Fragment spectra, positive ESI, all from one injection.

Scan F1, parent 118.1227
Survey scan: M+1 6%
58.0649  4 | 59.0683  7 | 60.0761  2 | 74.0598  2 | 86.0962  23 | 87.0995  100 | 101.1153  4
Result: Ion formula probably C6H16NO+. Much of the strong signal is not assigned to this ion. RT 9.3 min. CE 35.

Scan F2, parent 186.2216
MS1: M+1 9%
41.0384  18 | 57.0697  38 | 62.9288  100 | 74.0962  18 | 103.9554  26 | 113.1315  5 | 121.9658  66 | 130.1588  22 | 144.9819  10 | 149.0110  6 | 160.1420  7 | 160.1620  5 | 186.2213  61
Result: The ion is C12H28N+. This scan alone may not settle the call. Much of the strong signal is not assigned to this ion. RT 9.3 min. CE 35.

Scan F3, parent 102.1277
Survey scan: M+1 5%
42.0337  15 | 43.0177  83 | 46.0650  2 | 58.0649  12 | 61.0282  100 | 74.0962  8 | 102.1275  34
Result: The ion is C6H16N+. Much of the strong signal is not assigned to this ion. RT 9.3 min. CE 35.

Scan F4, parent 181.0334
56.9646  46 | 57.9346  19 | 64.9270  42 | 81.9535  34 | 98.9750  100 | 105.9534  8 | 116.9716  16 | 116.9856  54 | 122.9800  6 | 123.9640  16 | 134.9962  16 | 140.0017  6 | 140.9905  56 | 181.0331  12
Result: Reads as inorganic or metal-containing ion. The spectrum may be mixed. RT 9.3 min. CE 35.

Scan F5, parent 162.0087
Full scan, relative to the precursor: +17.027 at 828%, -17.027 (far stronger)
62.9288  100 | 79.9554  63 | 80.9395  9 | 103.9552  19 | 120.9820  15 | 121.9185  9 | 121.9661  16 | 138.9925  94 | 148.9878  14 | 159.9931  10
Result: Reads as inorganic or metal-containing ion. RT 9.3 min. CE 35.

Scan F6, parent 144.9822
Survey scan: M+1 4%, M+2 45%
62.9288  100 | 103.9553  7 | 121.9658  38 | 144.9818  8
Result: Reads as inorganic or metal-containing ion. RT 9.3 min. CE 35.

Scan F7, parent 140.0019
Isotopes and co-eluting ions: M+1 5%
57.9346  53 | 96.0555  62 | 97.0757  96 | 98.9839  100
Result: Reads as inorganic or metal-containing ion. This scan alone may not settle the call. RT 9.3 min. CE 35.

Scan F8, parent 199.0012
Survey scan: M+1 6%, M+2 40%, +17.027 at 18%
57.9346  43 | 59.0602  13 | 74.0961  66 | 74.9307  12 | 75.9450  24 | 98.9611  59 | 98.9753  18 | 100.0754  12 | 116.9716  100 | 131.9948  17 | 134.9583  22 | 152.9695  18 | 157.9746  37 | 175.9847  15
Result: Reads as inorganic or metal-containing ion. RT 9.3 min. CE 35.

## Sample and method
Organism: Homo sapiens
MS platform: Thermo Orbitrap Fusion Lumos Tribrid
Sample: treatment: untreated control; health: leukemia, short-term responder to CD19 CAR T therapy; method: HILIC positive mode; material: CAR-T cells; outcome: Short term responders
Dataset: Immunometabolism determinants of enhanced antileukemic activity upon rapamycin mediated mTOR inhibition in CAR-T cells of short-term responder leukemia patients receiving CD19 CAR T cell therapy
